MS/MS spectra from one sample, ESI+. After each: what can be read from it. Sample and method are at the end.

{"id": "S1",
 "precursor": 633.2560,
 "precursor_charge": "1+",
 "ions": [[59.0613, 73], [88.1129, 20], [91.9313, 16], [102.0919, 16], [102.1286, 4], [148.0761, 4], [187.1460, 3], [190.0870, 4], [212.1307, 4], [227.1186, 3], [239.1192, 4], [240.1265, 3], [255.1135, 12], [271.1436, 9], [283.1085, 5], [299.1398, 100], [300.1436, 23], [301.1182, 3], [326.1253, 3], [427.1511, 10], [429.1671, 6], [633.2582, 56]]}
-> Best ion formula, uncertain: C33H37N4O9+. This spectrum alone may not be enough to confirm it. Eluted at 1.9 min.
Fragment ions: 59.0613 = C2H7N2+; 88.1129 = C5H14N+; 102.0919 = C5H12NO+; 102.1286 = C6H16N+; 212.1307 = C11H18NO3+; 255.1135 = C15H15N2O2+; 283.1085 = C16H15N2O3+; 299.1398 = C17H19N2O3+; 633.2582 = precursor

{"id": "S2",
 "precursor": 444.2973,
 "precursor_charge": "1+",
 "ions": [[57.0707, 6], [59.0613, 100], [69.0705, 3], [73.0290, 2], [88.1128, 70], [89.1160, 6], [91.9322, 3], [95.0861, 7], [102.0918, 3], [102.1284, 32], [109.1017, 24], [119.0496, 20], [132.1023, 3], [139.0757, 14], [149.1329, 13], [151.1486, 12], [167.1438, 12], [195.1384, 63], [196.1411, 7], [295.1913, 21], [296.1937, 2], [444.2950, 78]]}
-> By mass alone: 109.1017 C8H13+, 102.1284 C6H16N+, 95.0861 C7H11+, 88.1128 C5H14N+, 59.0613 C2H7N2+, 57.0707 C4H9+. Eluted at 1.9 min.

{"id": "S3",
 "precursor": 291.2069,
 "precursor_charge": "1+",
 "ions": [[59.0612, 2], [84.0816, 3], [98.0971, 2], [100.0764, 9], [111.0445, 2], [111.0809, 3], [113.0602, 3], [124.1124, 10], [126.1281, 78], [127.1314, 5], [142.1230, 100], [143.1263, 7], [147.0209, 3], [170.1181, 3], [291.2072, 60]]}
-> C17H27N2O2+; most likely C17H26N2O2 as [M+H]+. No structure assigned. Eluted at 1.9 min.
Fragment ions: 100.0764 = C5H10NO+ loss of C12H17NO; 124.1124 = C8H14N+ loss of C9H13NO2; 126.1281 = C8H16N+ loss of C9H11NO2; 142.1230 = C8H16NO+ loss of C9H11NO; 291.2072 = precursor
Chance of each structure for C17H26N2O2 [M+H]+: 3-Hydroxy Ropivacaine, CCCN1CCCCC1C(=O)Nc1c(C)ccc(O)c1C, p=0.09; CCC[N+]1([O-])CCCCC1C(=O)Nc1c(C)cccc1C (in silico), p=0.04; none of these, p=0.87

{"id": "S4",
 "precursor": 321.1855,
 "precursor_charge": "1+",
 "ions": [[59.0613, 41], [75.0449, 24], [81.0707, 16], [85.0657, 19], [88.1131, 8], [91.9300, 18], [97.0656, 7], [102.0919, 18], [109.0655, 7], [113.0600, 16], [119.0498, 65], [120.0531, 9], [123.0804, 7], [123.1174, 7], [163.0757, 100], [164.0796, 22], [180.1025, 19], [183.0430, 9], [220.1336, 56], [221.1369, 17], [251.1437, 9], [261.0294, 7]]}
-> Best ion formula, uncertain: C22H25O2+. This ion alone may not settle the call. Eluted at 1.9 min.
Fragment ions: 75.0449 = C3H7O2+; 81.0707 = C6H9+; 85.0657 = C5H9O+; 97.0656 = C6H9O+; 109.0655 = C7H9O+; 113.0600 = C6H9O2+; 119.0498 = C8H7O+; 123.0804 = C8H11O+ loss of C14H14O; 123.1174 = C9H15+ loss of C13H10O2; 163.0757 = C10H11O2+ loss of C12H14; 251.1437 = C18H19O+ loss of C4H6O

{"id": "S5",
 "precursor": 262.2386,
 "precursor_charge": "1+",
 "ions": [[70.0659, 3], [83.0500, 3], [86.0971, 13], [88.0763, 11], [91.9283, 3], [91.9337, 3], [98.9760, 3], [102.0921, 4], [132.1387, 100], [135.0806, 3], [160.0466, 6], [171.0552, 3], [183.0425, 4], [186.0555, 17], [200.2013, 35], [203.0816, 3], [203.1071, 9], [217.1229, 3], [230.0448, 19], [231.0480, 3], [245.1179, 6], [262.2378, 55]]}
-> Best ion formula, uncertain: C14H32NO3+. Eluted at 1.9 min.
Fragment ions: 86.0971 = C5H12N+ loss of C9H20O3; 88.0763 = C4H10NO+ loss of C10H22O2; 132.1387 = C7H18NO+ loss of C7H14O2; 200.2013 = C12H26NO+ loss of C2H6O2; 262.2378 = precursor
Chance of each structure for C14H31NO3 [M+H]+: 2-[2-(2-hydroxyethoxy)ethyl-octylamino]ethanol, CCCCCCCCN(CCO)CCOCCO, p=0.51; none of these, p=0.49

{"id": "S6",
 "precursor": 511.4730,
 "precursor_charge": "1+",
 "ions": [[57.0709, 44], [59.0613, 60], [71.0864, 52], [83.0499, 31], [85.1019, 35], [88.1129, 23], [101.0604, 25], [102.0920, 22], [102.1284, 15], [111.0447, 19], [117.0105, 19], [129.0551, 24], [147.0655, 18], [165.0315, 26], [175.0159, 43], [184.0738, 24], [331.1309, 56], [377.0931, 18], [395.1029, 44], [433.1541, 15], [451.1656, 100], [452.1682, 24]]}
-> Best ion formula, uncertain: C32H63O4+. Much of the strong signal is not assigned to this ion. Eluted at 1.9 min.

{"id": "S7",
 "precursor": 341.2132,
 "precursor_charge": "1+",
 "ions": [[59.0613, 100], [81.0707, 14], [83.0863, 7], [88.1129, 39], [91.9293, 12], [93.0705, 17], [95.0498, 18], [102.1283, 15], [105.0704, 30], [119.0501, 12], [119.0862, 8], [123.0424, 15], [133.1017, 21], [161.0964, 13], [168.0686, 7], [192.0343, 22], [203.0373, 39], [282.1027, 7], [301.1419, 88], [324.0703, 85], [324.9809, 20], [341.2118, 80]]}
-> By mass alone: 133.1017 C10H13+, 119.0862 C9H11+, 105.0704 C8H9+, 102.1283 C6H16N+, 93.0705 C7H9+, 88.1129 C5H14N+, 83.0863 C6H11+, 81.0707 C6H9+, 59.0613 C2H7N2+. Eluted at 2.0 min.

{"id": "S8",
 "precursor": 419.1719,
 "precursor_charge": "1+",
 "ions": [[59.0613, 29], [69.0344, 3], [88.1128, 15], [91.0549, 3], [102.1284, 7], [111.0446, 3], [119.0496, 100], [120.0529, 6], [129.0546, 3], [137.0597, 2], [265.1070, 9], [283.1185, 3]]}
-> By mass alone: 102.1284 C6H16N+, 88.1128 C5H14N+, 59.0613 C2H7N2+. Tentative formulas, best first: C23H23N4O4+ (score 0.23, explains 100%). Eluted at 2.0 min.

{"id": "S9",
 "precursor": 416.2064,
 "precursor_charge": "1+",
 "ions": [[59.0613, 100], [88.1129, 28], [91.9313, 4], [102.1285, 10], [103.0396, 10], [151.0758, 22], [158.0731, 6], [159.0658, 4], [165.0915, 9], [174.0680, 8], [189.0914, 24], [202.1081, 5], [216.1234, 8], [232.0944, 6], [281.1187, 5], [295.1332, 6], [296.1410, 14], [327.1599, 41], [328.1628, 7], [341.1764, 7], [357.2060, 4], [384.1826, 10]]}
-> C23H30NO6+; most likely C23H29NO6 as [M+H]+. No structure assigned. Eluted at 1.9 min.
Fragment ions: 88.1129 = C5H14N+; 102.1285 = C6H16N+; 103.0396 = C4H7O3+; 151.0758 = C9H11O2+; 159.0658 = C7H11O4+; 165.0915 = C10H13O2+; 189.0914 = C12H13O2+; 202.1081 = C9H16NO4+; 216.1234 = C10H18NO4+; 281.1187 = C18H17O3+ loss of C5H13NO3; 295.1332 = C19H19O3+ loss of C4H11NO3; 327.1599 = C20H23O4+ loss of C3H7NO2; 341.1764 = C21H25O4+ loss of C2H5NO2; 357.2060 = C22H29O4+ loss of CHNO2; 384.1826 = C22H26NO5+ loss of CH4O
Chance of each structure for C23H29NO6 [M+H]+: CCOC(=O)N1CCc2cc(OC)c(OC)cc2C1Cc1ccc(OC)c(OC)c1, p=0.18; COC(=O)N(C)CCc1cc(OC)c(OC)cc1C=Cc1ccc(OC)c(OC)c1, p=0.16; COc1ccc(CC2c3cc(OC)c(OC)cc3CCN2CCC(=O)O)cc1OC, p=0.11; none of these, p=0.55

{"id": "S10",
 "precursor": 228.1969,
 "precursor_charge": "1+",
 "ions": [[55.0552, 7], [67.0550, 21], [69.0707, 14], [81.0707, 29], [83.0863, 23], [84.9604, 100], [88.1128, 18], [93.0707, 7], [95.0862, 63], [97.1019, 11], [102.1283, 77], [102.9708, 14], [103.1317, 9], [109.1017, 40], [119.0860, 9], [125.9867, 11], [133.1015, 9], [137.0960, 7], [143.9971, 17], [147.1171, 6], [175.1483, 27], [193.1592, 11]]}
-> The ion is C13H26NO2+. Eluted at 2.0 min.
Fragment ions: 55.0552 = C4H7+ loss of C9H19NO2; 67.0550 = C5H7+ loss of C8H19NO2; 69.0707 = C5H9+ loss of C8H17NO2; 81.0707 = C6H9+ loss of C7H17NO2; 83.0863 = C6H11+ loss of C7H15NO2; 88.1128 = C5H14N+ loss of C8H12O2; 93.0707 = C7H9+ loss of C6H17NO2; 95.0862 = C7H11+ loss of C6H15NO2; 97.1019 = C7H13+ loss of C6H13NO2; 102.1283 = C6H16N+ loss of C7H10O2; 109.1017 = C8H13+ loss of C5H13NO2; 119.0860 = C9H11+ loss of C4H15NO2; 133.1015 = C10H13+ loss of C3H13NO2; 147.1171 = C11H15+ loss of C2H11NO2; 175.1483 = C13H19+ loss of 2 H2O + NH3; 193.1592 = C13H21O+ loss of H2O + NH3

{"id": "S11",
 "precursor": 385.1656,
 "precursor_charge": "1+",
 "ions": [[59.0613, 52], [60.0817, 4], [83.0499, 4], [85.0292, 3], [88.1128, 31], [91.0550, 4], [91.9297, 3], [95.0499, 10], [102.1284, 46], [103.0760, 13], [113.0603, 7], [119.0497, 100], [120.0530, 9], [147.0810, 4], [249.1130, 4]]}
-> Best ion formula, uncertain: C22H25O6+. Much of the strong signal is not assigned to this ion. Eluted at 2.0 min.

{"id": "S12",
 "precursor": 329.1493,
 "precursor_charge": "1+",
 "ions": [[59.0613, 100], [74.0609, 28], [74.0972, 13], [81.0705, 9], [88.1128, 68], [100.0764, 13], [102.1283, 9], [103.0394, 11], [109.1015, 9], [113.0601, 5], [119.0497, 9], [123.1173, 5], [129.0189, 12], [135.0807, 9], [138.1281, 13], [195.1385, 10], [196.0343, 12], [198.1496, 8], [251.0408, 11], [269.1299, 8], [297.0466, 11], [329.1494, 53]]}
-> By mass alone: 103.0394 C4H7O3+, 102.1283 C6H16N+, 88.1128 C5H14N+, 81.0705 C6H9+, 74.0972 C4H12N+, 74.0609 C3H8NO+, 59.0613 C2H7N2+. Tentative formulas, best first: C18H21N2O4+ (score 0.35, explains 83%). Eluted at 1.9 min.

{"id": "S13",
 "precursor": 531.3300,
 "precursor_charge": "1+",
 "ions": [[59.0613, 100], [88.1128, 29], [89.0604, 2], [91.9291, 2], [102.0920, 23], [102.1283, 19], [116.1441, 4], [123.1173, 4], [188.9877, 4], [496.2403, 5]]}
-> By mass alone: 102.1283 C6H16N+, 88.1128 C5H14N+, 59.0613 C2H7N2+. Eluted at 2.0 min.

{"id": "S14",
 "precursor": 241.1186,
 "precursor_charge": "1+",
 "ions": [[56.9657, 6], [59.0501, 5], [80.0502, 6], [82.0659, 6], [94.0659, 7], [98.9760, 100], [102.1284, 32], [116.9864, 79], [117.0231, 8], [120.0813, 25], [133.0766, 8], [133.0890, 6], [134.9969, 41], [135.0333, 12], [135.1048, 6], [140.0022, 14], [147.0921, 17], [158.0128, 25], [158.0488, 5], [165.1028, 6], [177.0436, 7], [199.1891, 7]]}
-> Likely calcium adduct ion: CaC5H21N4O4+. Eluted at 1.9 min.

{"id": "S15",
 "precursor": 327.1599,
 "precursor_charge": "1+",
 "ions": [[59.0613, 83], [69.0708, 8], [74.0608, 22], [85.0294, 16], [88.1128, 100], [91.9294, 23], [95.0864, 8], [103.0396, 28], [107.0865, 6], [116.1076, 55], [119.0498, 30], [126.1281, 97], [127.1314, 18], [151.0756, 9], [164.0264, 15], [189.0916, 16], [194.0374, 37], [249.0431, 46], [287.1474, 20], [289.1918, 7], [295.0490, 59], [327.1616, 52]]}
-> Best ion formula, uncertain: C20H23O4+. A better scan would help confirm this. Much of the strong signal is not assigned to this ion. Eluted at 1.9 min.

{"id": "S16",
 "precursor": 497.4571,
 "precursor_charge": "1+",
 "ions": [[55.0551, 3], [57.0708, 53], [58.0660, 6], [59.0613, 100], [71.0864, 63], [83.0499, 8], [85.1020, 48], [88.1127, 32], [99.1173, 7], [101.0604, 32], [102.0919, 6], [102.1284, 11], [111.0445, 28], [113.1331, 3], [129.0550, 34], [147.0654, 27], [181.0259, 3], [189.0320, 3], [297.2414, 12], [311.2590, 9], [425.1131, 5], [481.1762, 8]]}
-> The ion is C31H61O4+. Class: Fatty Acyls. Eluted at 1.9 min.
Fragment ions: 57.0708 = C4H9+; 71.0864 = C5H11+; 83.0499 = C5H7O+; 85.1020 = C6H13+; 99.1173 = C7H15+; 101.0604 = C5H9O2+; 111.0445 = C6H7O2+; 129.0550 = C6H9O3+; 147.0654 = C6H11O4+; 297.2414 = C18H33O3+; 311.2590 = C19H35O3+ loss of C12H26O

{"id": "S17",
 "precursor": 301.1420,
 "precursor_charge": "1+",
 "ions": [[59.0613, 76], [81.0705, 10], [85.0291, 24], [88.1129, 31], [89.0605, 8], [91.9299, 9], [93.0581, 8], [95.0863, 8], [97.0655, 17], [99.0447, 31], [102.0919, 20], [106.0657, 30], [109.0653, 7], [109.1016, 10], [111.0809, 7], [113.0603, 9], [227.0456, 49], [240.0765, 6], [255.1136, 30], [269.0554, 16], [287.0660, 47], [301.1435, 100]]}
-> By mass alone: 109.1016 C8H13+, 106.0657 C7H8N+, 95.0863 C7H11+, 89.0605 C4H9O2+, 88.1129 C5H14N+, 85.0291 C4H5O2+, 81.0705 C6H9+, 59.0613 C2H7N2+. Eluted at 1.9 min.

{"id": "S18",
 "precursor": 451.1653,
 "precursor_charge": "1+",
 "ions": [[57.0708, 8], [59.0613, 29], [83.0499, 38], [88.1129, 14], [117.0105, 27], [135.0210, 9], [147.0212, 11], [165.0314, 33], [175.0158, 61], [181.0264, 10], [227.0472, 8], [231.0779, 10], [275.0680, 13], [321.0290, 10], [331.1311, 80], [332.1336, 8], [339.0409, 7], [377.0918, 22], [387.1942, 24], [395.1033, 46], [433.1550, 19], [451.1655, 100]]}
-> Best ion formula, uncertain: C19H33O8P2+. Eluted at 1.9 min.
Fragment ions: 57.0708 = C4H9+; 83.0499 = C5H7O+; 135.0210 = C4H8O3P+; 147.0212 = C5H8O3P+; 165.0314 = C5H10O4P+; 175.0158 = C6H8O4P+; 181.0264 = C5H10O5P+; 227.0472 = C10H12O4P+; 231.0779 = C10H16O4P+; 321.0290 = C11H15O7P2+ loss of C8H18O; 339.0409 = C11H17O8P2+ loss of C8H16; 377.0918 = C15H23O7P2+ loss of C4H10O; 395.1033 = C15H25O8P2+ loss of C4H8; 433.1550 = C19H31O7P2+ loss of H2O; 451.1655 = precursor

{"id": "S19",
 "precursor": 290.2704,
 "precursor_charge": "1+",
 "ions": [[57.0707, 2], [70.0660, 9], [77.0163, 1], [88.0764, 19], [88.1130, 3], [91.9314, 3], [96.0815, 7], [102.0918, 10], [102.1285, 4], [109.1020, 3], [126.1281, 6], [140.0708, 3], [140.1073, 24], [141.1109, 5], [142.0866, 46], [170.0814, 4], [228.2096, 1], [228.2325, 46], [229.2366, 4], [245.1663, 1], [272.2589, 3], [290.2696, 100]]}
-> Best ion formula, uncertain: C16H36NO3+. Eluted at 2.0 min.
Fragment ions: 70.0660 = C4H8N+; 88.0764 = C4H10NO+; 88.1130 = C5H14N+; 96.0815 = C6H10N+ loss of C10H26O3; 102.0918 = C5H12NO+ loss of C11H24O2; 102.1285 = C6H16N+ loss of C10H20O3; 109.1020 = C8H13+ loss of C8H23NO3; 126.1281 = C8H16N+ loss of C8H20O3; 140.1073 = C8H14NO+ loss of C8H22O2; 228.2325 = C14H30NO+ loss of C2H6O2; 272.2589 = C16H34NO2+ loss of H2O; 290.2696 = precursor

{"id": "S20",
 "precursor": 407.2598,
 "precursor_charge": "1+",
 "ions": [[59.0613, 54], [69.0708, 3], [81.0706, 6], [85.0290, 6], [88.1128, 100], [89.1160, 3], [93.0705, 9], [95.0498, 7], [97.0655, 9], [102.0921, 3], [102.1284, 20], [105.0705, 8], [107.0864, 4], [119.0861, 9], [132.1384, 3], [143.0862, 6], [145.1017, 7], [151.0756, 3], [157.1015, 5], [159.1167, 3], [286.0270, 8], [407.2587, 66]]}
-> By mass alone: 143.0862 C11H11+, 119.0861 C9H11+, 105.0705 C8H9+, 102.1284 C6H16N+, 93.0705 C7H9+, 88.1128 C5H14N+, 85.0290 C4H5O2+, 81.0706 C6H9+, 59.0613 C2H7N2+. Eluted at 2.0 min.

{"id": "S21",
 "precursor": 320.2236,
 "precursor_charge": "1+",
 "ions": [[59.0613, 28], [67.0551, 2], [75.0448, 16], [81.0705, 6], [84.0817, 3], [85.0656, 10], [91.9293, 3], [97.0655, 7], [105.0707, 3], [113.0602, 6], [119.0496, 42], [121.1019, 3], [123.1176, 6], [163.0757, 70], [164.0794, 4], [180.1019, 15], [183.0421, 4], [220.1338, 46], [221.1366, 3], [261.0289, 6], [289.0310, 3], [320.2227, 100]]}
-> C19H30NO3+; most likely C19H29NO3 as [M+H]+. No structure assigned. Eluted at 2.0 min.
Fragment ions: 75.0448 = C3H7O2+; 81.0705 = C6H9+; 84.0817 = C5H10N+; 85.0656 = C5H9O+; 97.0655 = C6H9O+; 113.0602 = C6H9O2+; 119.0496 = C8H7O+; 121.1019 = C9H13+ loss of C10H17NO3; 123.1176 = C9H15+ loss of C10H15NO3; 163.0757 = C10H11O2+ loss of C9H19NO; 180.1019 = C10H14NO2+ loss of C9H16O; 220.1338 = C13H18NO2+ loss of C6H12O; 320.2227 = precursor

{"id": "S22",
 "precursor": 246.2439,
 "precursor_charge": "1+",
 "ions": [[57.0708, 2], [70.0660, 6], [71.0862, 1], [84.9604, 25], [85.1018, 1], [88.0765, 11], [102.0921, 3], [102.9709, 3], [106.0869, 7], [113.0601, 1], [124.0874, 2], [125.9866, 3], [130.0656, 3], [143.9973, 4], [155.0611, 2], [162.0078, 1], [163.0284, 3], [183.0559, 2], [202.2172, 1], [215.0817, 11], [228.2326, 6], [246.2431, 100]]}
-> The ion is C14H32NO2+. Eluted at 2.0 min.

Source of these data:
Organism: Homo sapiens
MS platform: Q-Exactive
Preparation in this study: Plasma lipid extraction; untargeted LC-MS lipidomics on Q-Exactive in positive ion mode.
Clinical group: early-stage lung cancer
Material: plasma
Method: positive mode LC-MS, Q-Exactive
Study: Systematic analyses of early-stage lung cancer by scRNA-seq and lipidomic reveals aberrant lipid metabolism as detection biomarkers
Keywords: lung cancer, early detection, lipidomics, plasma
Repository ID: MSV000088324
